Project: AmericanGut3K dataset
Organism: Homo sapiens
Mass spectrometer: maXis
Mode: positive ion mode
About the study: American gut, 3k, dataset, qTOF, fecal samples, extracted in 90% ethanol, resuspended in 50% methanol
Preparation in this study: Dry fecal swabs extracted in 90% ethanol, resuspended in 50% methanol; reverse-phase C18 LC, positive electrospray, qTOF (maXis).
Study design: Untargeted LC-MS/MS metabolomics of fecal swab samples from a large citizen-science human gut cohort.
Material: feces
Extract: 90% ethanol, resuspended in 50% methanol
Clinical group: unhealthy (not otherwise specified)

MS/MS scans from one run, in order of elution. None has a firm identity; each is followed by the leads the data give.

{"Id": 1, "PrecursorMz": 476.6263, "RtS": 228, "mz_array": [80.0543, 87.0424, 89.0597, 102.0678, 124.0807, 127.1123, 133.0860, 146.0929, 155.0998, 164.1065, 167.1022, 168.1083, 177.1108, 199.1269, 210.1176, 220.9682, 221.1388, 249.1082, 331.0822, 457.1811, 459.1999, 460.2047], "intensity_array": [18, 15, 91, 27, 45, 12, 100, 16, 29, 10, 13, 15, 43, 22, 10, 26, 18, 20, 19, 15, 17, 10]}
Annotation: Fragments with one fitting formula: 133.0860 C6H13O3+, 127.1123 C8H15O+, 89.0597 C4H9O2+. Often a marker: 133.0860 (polyethylene glycol unit), 89.0597 (polyethylene glycol unit); isomers are possible. No formula scored well. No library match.

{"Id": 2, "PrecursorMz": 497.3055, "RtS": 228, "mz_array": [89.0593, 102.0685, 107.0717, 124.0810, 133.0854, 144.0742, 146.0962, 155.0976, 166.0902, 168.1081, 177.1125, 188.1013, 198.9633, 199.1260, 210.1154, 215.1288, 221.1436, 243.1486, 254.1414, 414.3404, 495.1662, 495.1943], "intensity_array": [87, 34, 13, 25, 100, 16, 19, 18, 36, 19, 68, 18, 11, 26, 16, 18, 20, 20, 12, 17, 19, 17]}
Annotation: Fragments with one fitting formula: 146.0962 C10H12N+, 89.0593 C4H9O2+. Often a marker: 89.0593 (polyethylene glycol unit); isomers are possible. No formula scored well. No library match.

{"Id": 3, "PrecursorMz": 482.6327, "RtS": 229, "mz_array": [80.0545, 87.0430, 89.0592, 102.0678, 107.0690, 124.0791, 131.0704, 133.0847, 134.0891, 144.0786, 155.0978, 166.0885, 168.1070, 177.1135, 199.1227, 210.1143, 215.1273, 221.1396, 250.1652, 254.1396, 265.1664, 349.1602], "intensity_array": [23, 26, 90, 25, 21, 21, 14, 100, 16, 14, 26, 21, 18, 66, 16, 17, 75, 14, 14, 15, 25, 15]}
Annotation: Fragments with one fitting formula: 131.0704 C6H11O3+, 107.0690 C4H11O3+, 89.0592 C4H9O2+, 87.0430 C4H7O2+. Often a marker: 89.0592 (polyethylene glycol unit); isomers are possible. No formula scored well. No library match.

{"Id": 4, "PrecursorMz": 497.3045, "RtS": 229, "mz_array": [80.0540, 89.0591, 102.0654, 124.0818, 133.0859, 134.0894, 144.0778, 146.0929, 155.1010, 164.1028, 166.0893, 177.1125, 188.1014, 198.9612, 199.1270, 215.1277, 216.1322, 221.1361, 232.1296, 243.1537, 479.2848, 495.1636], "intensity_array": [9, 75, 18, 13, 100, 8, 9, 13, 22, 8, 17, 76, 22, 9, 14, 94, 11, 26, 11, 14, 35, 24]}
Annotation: Fragments with one fitting formula: 102.0654 C3H8N3O+, 89.0591 C4H9O2+. Often a marker: 89.0591 (polyethylene glycol unit); isomers are possible. No formula scored well. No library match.

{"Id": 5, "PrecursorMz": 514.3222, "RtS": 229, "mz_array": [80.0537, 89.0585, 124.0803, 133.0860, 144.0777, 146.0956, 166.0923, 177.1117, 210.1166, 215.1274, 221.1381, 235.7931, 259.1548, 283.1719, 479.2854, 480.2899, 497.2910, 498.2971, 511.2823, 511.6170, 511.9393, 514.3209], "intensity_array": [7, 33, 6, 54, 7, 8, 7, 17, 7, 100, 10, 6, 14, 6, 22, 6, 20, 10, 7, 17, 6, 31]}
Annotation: Likely formula C23H44O11 ([M+NH4]+, ion C23H48NO11+).
Fragment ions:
  133.0860 C6H13O3+
  177.1117 C8H17O4+
  215.1274 C11H19O4+
  221.1381 C10H21O5+
  259.1548 C13H23O5+
  479.2854 C23H43O10+ (H2O + NH3 lost)
  514.3209 precursor
Candidates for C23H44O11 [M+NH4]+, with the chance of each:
  O=C(O)CCCCCCCC(=O)OCCOCCOCCOCCOCCOCCOCCO (in silico) (0.18)
  not listed (0.82)

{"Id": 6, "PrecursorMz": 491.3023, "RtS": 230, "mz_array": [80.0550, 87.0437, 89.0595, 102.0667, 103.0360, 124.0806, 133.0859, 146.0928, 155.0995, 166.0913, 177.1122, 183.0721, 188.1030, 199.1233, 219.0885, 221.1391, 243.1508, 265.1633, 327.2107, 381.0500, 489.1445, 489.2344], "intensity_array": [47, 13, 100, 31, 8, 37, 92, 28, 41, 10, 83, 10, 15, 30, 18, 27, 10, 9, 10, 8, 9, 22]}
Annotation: Ion formula probably C28H43O7+. A better scan would help confirm this.
Fragment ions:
  87.0437 C4H7O2+
  265.1633 C12H25O6+
  327.2107 C25H27+

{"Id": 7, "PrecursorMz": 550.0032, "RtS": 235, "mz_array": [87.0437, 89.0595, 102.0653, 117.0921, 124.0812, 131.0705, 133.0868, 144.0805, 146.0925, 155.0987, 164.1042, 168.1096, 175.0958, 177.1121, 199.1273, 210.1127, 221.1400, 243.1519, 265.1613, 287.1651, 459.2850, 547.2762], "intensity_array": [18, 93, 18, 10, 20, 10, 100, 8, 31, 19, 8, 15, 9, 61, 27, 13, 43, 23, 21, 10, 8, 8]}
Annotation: Fragments with one fitting formula: 144.0805 C10H10N+, 131.0705 C6H11O3+, 102.0653 C3H8N3O+, 89.0595 C4H9O2+, 87.0437 C4H7O2+. Often a marker: 89.0595 (polyethylene glycol unit); isomers are possible. No formula scored well. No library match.

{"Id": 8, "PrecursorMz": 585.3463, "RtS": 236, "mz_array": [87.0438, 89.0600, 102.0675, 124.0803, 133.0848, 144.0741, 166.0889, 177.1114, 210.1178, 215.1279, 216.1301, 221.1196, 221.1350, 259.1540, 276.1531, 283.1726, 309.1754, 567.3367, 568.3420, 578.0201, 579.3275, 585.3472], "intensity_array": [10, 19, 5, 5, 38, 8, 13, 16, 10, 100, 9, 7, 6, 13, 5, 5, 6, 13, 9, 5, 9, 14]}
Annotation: Likely formula C27H52O13 ([M+H]+, ion C27H53O13+).
Fragment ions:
  87.0438 C4H7O2+
  89.0600 C4H9O2+
  133.0848 C6H13O3+
  177.1114 C8H17O4+
  215.1279 C11H19O4+
  259.1540 C13H23O5+
  567.3367 C27H51O12+ (H2O lost)
  585.3472 precursor
Candidates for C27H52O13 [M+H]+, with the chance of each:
  O=C(O)CCCCCCCC(=O)OCCOCCOCCOCCOCCOCCOCCOCCOCCO (in silico) (0.10)
  C#CCOCCOCCOCCOCCOCCOCCOCCOCCOCCOCCOCCOCCO (0.06)
  not listed (0.84)

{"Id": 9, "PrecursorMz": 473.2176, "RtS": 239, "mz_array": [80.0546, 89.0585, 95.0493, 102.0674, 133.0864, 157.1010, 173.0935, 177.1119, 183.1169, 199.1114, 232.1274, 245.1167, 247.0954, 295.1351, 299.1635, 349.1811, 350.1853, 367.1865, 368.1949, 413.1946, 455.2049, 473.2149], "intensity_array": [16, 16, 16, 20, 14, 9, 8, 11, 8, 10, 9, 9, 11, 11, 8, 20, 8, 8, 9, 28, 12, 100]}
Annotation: Ion formula probably C26H33O8+.
Fragment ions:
  95.0493 C6H7O+
  133.0864 C6H13O3+
  157.1010 C12H13+
  177.1119 C8H17O4+
  183.1169 C14H15+
  199.1114 C14H15O+
  245.1167 C15H17O3+
  247.0954 C14H15O4+
  299.1635 C19H23O3+
  349.1811 C23H25O3+
  413.1946 C24H29O6+ (C2H4O2 lost)
  455.2049 C26H31O7+ (H2O lost)
  473.2149 precursor
Candidates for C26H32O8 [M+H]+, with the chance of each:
  CC1=C2CC(=O)OC(c3ccoc3)C2(C)CCC1C1(CC(=O)O)C2COC(=O)CC2OC1(C)C (0.14)
  deoxylimonoic acid, CC1=C2CC(=O)OC(c3ccoc3)C2(C)CCC1C12COC(=O)CC1OC(C)(C)C2CC(=O)O (0.10)
  berkeleyacetal A, COC(=O)C12C(=O)C(C)OC3OC(=O)C(C)(CC4C(C)=C5CC(=O)OC(C)(C)C5=CCC41C)C32 (0.05)
  Terretonin A, C=C1CC2C3(C)CCC(=O)C(C)(C)C3=C(O)C(=O)C2(C)C2C(=O)OC(C)(C(=O)OC)C(=O)C12C (0.04)
  not listed (0.67)

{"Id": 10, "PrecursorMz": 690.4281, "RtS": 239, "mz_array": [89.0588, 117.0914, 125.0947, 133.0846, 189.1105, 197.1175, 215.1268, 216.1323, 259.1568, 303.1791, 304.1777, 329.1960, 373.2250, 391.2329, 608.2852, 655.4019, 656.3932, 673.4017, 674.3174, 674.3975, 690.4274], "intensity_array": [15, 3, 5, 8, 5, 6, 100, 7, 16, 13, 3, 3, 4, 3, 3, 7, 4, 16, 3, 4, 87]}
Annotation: Likely formula C31H60O15 ([M+NH4]+, ion C31H64NO15+).
Fragment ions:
  89.0588 C4H9O2+
  189.1105 C9H17O4+
  197.1175 C11H17O3+
  215.1268 C11H19O4+
  259.1568 C16H21NO2+•
  303.1791 C15H27O6+
  673.4017 C31H61O15+ (NH3 lost)
  690.4274 precursor
Candidates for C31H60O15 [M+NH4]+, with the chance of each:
  O=C(O)CCCCCCCC(=O)OCCOCCOCCOCCOCCOCCOCCOCCOCCOCCOCCO (in silico) (0.19)
  not listed (0.81)

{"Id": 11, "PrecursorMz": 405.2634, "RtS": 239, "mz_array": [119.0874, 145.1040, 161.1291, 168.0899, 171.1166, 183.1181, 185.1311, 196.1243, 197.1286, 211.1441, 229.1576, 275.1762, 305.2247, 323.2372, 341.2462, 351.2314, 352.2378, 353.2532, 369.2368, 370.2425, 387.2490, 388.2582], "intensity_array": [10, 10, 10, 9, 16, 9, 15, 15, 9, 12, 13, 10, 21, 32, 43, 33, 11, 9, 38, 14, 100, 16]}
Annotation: The ion is C24H37O5+.

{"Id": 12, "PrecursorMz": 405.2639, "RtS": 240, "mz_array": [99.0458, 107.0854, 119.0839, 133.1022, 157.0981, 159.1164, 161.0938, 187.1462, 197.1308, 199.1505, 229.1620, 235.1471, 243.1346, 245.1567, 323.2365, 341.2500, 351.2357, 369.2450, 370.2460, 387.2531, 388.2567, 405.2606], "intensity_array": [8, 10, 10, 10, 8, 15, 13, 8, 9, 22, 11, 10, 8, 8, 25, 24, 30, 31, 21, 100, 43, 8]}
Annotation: The ion is C24H37O5+. A better scan would help confirm this.

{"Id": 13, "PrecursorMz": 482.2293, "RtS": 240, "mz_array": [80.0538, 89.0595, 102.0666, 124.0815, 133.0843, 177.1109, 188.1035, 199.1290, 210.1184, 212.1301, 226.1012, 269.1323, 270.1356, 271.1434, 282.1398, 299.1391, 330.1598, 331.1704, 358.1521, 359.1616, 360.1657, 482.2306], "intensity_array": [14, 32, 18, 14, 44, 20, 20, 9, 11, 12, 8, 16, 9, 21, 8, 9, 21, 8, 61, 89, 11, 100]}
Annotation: Likely formula C26H31N3O6 ([M+H]+, ion C26H32N3O6+). A better scan would help confirm this.
Fragment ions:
  102.0666 C3H8N3O+
  188.1035 C7H14N3O3+
  212.1301 C14H16N2+•
  269.1323 C21H17+
  270.1356 C16H18N2O2+•
  271.1434 C16H19N2O2+
  299.1391 C17H19N2O3+
  330.1598 C21H20N3O+
  331.1704 C23H23O2+
  358.1521 C19H22N2O5+•
  482.2306 precursor

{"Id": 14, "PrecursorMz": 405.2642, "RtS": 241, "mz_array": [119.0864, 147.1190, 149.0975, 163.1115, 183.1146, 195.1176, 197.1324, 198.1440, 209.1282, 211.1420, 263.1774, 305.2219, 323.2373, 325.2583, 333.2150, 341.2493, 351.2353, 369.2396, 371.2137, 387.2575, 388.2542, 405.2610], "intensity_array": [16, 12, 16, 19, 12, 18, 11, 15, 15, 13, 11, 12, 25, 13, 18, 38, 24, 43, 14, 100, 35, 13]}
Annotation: Likely formula C24H36O5 ([M+H]+, ion C24H37O5+).

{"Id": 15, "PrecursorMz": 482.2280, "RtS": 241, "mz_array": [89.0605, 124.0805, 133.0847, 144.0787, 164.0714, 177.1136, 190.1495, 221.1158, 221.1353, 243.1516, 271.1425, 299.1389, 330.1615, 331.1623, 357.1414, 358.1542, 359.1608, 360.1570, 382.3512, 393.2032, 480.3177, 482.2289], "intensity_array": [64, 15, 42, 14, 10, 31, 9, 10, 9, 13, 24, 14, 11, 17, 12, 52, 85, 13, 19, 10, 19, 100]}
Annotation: Likely formula C26H31N3O6 ([M+H]+, ion C26H32N3O6+). A better scan would help confirm this.
Fragment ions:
  221.1158 C13H17O3+
  271.1425 C16H19N2O2+
  299.1389 C17H19N2O3+
  357.1414 C19H21N2O5+
  358.1542 C24H22O3+•
  359.1608 C19H23N2O5+
  482.2289 precursor

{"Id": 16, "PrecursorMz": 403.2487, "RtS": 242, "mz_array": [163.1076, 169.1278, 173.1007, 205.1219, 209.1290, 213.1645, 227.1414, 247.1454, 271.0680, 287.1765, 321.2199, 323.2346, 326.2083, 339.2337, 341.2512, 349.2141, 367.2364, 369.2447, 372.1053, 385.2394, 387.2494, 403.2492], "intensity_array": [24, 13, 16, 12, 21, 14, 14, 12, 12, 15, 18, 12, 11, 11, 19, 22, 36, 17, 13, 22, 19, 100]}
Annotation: Ion formula probably C24H35O5+.

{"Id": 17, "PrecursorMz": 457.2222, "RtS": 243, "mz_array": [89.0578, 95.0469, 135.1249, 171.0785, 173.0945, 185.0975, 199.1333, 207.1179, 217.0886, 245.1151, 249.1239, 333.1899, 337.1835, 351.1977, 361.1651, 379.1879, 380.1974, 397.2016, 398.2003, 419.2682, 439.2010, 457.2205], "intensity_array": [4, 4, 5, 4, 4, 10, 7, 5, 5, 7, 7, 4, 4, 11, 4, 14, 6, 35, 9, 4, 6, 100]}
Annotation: Ion formula probably C26H33O7+. A better scan would help confirm this.

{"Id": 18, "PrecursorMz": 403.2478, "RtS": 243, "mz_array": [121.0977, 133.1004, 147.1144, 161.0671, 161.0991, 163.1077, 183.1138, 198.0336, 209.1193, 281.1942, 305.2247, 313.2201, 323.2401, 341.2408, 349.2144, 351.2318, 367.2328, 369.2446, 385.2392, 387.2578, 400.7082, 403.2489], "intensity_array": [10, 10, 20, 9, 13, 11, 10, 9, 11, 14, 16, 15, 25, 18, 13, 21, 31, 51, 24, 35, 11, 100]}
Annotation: The ion is C24H35O5+. A better scan would help confirm this.

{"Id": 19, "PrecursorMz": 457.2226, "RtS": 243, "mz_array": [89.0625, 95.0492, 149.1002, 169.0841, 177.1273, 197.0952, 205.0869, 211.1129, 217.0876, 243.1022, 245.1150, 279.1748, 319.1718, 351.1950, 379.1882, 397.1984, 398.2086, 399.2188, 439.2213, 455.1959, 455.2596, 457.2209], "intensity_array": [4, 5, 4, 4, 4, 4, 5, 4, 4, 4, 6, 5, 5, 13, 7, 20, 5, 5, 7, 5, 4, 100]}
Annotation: Ion formula probably C26H33O7+.

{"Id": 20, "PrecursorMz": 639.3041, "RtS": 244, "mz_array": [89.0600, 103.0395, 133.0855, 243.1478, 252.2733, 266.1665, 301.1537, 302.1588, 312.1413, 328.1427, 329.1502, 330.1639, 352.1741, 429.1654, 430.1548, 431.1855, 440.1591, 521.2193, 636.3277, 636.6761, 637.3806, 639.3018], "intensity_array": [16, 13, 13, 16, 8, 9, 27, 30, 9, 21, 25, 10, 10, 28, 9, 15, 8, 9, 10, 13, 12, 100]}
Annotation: Fragments with one fitting formula: 103.0395 C4H7O3+, 89.0600 C4H9O2+. Often a marker: 89.0600 (polyethylene glycol unit); isomers are possible. No formula scored well. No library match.

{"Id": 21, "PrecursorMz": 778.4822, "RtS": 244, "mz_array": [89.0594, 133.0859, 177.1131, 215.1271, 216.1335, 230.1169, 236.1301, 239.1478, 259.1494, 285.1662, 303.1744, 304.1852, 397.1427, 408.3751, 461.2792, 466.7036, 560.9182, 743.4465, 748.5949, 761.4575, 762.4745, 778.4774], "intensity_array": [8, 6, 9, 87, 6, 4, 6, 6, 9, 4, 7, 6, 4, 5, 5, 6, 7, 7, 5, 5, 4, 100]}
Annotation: Likely formula C35H68O17 ([M+NH4]+, ion C35H72NO17+). A better scan would help confirm this.
Fragment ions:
  89.0594 C4H9O2+
  133.0859 C6H13O3+
  215.1271 C11H19O4+
  230.1169 C14H16NO2+
  239.1478 C10H23O6+
  303.1744 C22H23O+
  778.4774 precursor
Candidates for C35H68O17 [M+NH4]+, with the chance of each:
  O=C(O)CCCCCCCC(=O)OCCOCCOCCOCCOCCOCCOCCOCCOCCOCCOCCOCCOCCO (in silico) (0.19)
  not listed (0.81)

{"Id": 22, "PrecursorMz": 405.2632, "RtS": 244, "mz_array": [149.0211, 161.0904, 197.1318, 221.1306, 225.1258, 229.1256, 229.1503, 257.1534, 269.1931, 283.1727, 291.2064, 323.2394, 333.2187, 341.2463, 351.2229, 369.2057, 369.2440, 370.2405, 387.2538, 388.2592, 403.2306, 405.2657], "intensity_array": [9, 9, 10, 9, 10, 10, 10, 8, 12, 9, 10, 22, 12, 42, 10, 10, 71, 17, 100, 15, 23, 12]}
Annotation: Likely formula C24H36O5 ([M+H]+, ion C24H37O5+).
Fragment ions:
  197.1318 C15H17+
  221.1306 C17H17+
  257.1534 C17H21O2+
  333.2187 C24H29O+ (H8O4 lost)
  341.2463 C23H33O2+ (CH2O2 + H2O lost)
  369.2440 C24H33O3+ (2 H2O lost)
  387.2538 C24H35O4+ (H2O lost)
  405.2657 precursor
